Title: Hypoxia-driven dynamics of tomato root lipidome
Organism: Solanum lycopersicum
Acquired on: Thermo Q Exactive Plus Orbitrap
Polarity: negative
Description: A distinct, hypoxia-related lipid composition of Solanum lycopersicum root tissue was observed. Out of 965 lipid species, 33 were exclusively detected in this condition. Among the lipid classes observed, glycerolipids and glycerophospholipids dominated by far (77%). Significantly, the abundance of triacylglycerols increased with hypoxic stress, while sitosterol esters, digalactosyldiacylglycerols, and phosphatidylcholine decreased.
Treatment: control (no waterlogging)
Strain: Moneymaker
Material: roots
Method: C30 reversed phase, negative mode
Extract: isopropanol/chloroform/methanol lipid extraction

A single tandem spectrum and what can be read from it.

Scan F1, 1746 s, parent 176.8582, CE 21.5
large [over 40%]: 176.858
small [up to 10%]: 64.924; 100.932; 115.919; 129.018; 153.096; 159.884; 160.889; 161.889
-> Reads as inorganic or metal-containing ion. (p = 0.80)
